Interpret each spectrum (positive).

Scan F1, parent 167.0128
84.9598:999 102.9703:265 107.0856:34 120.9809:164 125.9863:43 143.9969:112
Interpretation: Likely inorganic or metal-containing ion. (p = 0.80). Retention time: 576 s.

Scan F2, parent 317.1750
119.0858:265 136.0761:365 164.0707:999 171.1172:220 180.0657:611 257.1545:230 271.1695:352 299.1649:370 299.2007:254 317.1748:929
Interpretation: Mass differences fit H2O to 299.1649, CH2O2 to 271.1695, C2H4O2 to 257.1545, C6H10O4 to 171.1172. Main product ions: 299.1649 C19H23O3+, 271.1695 C18H23O2+, 119.0858 C9H11+. Ion formula probably C19H25O4+. (p = 0.82). Retention time: 537 s.

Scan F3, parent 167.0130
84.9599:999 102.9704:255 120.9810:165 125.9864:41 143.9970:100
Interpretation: Likely inorganic or metal-containing ion. (p = 0.80). Retention time: 534 s.

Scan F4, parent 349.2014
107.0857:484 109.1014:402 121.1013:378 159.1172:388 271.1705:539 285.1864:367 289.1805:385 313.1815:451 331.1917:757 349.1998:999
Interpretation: Mass differences fit H2O to 331.1917, 2 H2O to 313.1815, C2H4O2 to 289.1805, CH2O2 + H2O to 285.1864. Likely formula C20H28O5 ([M+H]+, ion C20H29O5+). (p = 0.88). Retention time: 555 s.

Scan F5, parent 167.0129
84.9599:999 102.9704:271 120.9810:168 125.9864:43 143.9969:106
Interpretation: Likely inorganic or metal-containing ion. (p = 0.80). Retention time: 540 s.

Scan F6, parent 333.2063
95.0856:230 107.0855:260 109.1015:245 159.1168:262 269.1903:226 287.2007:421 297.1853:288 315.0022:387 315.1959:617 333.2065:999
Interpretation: Mass differences fit H2O to 315.1959, 2 H2O to 297.1853, CH2O2 to 287.2007, CH2O2 + H2O to 269.1903. Assigned ions: 315.1959 C20H27O3+, 297.1853 C20H25O2+, 287.2007 C19H27O2+. Likely formula C20H28O4 ([M+H]+, ion C20H29O4+). (p = 0.85). Retention time: 595 s.

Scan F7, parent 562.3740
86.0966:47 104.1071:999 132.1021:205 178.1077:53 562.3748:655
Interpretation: [M+H]+ of C32H51NO7; a weak lead is LDGCC 22:6, CCC=CCC=CCC=CCC=CCC=CCC=CCCC(=O)OCC(O)COC(OCC[N+](C)(C)C)C(=O)[O-] or something close to it. Class: Glycerolipids. (p = 0.67). Retention time: 604 s.
Possible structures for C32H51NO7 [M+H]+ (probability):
- 67% LDGCC 22:6, CCC=CCC=CCC=CCC=CCC=CCC=CCCC(=O)OCC(O)COC(OCC[N+](C)(C)C)C(=O)[O-]
- 3% CCC=CCC=CCC=CCC=CCC=CCC=CCCC(=O)OC(CO)COC(OCC[N+](C)(C)C)C(=O)[O-] (in silico)
- 30% none of these

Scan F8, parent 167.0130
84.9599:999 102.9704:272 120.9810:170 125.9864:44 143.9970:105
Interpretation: Likely inorganic or metal-containing ion. (p = 0.80). Retention time: 552 s.

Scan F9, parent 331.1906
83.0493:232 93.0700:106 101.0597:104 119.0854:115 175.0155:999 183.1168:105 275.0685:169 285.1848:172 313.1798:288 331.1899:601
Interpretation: Mass differences fit H2O to 313.1798, CH2O2 to 285.1848. The ion is C20H27O4+. (p = 1.00). Retention time: 574 s.

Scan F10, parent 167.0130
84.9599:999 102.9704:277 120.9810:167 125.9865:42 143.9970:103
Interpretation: Likely inorganic or metal-containing ion. (p = 0.80). Retention time: 558 s.

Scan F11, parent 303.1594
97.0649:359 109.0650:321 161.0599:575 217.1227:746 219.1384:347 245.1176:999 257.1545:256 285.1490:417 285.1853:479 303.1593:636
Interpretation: Mass differences fit H2O to 285.1490, CH2O2 to 257.1545. The ion is C18H23O4+. A better scan would help confirm this. (p = 0.98). Retention time: 535 s.

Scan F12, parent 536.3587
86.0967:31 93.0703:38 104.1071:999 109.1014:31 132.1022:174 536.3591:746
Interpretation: Ion formula probably C30H50NO7+. A better scan would help confirm this. (p = 0.82). Retention time: 597 s.

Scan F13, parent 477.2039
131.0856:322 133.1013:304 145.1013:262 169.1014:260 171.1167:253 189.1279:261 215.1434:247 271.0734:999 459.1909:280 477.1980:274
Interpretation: Low-mass fragments fit 171.1167 C13H15+, 169.1014 C13H13+, 133.1013 C10H13+, 131.0856 C10H11+. Formula candidates: C25H34O7P+ (score 0.84, explains 95%). Top candidate: [M+H]+ of C25H33O7P. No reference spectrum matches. Retention time: 538 s.

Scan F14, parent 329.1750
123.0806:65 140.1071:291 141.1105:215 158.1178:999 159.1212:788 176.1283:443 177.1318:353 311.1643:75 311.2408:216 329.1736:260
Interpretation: The ion is C20H25O4+. A better scan would help confirm this. Much of the strong signal is not assigned to this ion. Retention time: 537 s.

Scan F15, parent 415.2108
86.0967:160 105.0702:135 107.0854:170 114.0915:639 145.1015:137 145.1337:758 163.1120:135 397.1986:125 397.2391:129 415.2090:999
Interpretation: Low-mass fragments fit 145.1337 C7H17N2O+, 114.0915 C6H12NO+, 107.0854 C8H11+, 105.0702 C8H9+, 86.0967 C5H12N+. Commonly read as 86.0967 (leucine or isoleucine immonium), though other structures fit. Formula candidates: C19H32ClN4O4+ (score 0.15, explains 91%). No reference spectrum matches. Retention time: 545 s.

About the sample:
Source given for the study: environmental samples
Acquired on: Q Exactive
Preparation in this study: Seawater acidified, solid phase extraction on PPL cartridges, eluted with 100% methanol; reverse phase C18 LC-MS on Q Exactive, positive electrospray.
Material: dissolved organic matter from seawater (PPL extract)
Extract: solid phase extraction (PPL), methanol
Method: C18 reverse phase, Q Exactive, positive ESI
Data set: Lab ETNP 2017 and 2018
